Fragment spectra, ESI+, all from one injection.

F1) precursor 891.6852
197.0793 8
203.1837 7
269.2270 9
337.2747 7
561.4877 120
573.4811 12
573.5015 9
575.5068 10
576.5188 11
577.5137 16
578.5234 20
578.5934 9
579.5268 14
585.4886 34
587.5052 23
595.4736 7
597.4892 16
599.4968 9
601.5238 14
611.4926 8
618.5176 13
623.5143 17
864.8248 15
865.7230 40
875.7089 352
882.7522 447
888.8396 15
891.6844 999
Composition C55H96KO6+; not identified further. Another ion of the same compound would help confirm this. RT 603 s.

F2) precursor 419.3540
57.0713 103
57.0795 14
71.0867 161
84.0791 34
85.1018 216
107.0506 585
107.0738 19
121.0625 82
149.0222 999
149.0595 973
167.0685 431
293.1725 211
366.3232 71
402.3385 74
Low-mass fragments fit 85.1018 C6H13+, 71.0867 C5H11+. RT 494 s.

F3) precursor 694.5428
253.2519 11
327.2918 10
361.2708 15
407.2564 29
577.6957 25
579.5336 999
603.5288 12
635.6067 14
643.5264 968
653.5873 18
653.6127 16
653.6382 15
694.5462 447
Best ion formula, uncertain: C37H77NO8P+. A better scan would help confirm this. RT 485 s.

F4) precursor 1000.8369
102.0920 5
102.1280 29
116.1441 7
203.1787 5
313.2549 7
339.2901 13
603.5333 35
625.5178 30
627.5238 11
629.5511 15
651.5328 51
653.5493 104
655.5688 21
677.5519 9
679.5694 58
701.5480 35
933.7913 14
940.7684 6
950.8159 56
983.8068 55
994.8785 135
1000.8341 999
Composition C65H110NO6+; not identified further. Likely class: Glycerolipids. Estimated probability 0.94. RT 629 s.
Assigned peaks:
313.2549 C22H33O+
339.2901 C21H39O3+
603.5333 C39H71O4+
625.5178 C41H69O4+
629.5511 C41H73O4+
651.5328 C43H71O4+
653.5493 C43H73O4+
655.5688 C43H75O4+
677.5519 C45H73O4+
679.5694 C45H75O4+
701.5480 C47H73O4+
933.7913 C61H105O6+ (loss of C4H5N)
940.7684 C62H102NO5+ (loss of C3H8O)
950.8159 C61H108NO6+ (loss of C4H2)
983.8068 C65H107O6+ (loss of NH3)
1000.8341 C65H110NO6+ (precursor)

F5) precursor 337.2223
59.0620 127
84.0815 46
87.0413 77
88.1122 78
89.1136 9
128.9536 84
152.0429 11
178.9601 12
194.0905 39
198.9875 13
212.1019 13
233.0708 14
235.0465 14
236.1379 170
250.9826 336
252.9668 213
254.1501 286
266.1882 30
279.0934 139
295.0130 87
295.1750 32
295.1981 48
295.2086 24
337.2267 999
Low-mass fragments fit 88.1122 C5H14N+, 84.0815 C5H10N+. RT 1006 s.

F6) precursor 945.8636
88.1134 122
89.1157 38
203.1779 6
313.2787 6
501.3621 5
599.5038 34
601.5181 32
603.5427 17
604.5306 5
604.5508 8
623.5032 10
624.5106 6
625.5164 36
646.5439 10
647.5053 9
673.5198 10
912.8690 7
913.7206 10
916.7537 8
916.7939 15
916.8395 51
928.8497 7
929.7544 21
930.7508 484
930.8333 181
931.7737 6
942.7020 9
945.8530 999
Best ion formula, uncertain: C59H113N2O6+. Another ion of the same compound would help confirm this. RT 616 s.

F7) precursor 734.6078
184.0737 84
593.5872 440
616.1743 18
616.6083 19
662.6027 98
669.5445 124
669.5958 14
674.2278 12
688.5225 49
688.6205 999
Best ion formula, uncertain: C41H85NO7P+. RT 497 s.

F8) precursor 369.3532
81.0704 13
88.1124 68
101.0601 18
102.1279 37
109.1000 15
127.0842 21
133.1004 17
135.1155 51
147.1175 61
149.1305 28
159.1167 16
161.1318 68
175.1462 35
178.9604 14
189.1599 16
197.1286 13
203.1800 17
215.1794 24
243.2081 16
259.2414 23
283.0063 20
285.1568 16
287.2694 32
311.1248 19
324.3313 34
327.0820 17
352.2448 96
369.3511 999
Losses from the precursor: CH3NO to 324.3313. Low-mass fragments fit 159.1167 C12H15+, 147.1175 C11H15+, 102.1279 C6H16N+, 88.1124 C5H14N+, 81.0704 C6H9+. RT 864 s.

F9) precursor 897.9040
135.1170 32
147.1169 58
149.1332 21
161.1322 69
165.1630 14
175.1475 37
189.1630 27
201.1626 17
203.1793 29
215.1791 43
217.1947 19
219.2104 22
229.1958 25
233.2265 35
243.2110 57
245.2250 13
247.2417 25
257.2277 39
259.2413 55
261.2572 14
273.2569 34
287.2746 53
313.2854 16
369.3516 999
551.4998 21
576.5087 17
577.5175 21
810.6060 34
Low-mass fragments fit 161.1322 C12H17+, 147.1169 C11H15+. RT 630 s.

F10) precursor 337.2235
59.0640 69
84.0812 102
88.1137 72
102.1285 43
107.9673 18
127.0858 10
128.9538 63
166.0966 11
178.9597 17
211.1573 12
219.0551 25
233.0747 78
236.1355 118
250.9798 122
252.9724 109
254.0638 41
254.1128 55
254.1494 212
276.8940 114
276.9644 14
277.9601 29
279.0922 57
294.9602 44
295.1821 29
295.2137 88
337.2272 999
Losses from the precursor: C2H2O to 295.2137. Low-mass fragments fit 102.1285 C6H16N+, 84.0812 C5H10N+. Commonly read as 84.0812 (lysine or pipecolate immonium), though other structures fit. RT 720 s.

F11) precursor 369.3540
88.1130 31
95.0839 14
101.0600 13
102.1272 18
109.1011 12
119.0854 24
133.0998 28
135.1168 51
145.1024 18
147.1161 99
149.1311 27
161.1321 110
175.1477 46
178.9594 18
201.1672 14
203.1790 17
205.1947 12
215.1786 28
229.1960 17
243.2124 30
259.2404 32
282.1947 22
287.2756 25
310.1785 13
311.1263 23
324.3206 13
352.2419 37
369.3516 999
Best ion formula, uncertain: C27H45+. Likely class: Steroids and steroid derivatives. Estimated probability 0.87. RT 814 s.
Assigned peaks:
109.1011 C8H13+
119.0854 C9H11+
135.1168 C10H15+
145.1024 C11H13+
147.1161 C11H15+
161.1321 C12H17+
175.1477 C13H19+
203.1790 C15H23+
205.1947 C15H25+
215.1786 C16H23+
229.1960 C17H25+
243.2124 C18H27+
259.2404 C19H31+
287.2756 C21H35+ (loss of C6H10)
369.3516 C27H45+ (precursor)

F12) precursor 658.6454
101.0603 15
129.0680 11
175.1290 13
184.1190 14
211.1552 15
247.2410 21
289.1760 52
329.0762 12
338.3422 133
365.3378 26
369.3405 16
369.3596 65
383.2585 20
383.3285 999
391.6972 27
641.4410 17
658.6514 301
Tentative formulas, best first: C44H84NO2+ (30% of fragment height). RT 592 s.

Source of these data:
Species: Mus musculus
Study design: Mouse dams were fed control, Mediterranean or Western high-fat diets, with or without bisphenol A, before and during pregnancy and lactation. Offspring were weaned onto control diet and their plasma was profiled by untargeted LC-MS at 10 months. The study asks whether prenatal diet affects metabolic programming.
Treatment: maternal control diet plus BPA
Material: plasma
Time: 10 months
Data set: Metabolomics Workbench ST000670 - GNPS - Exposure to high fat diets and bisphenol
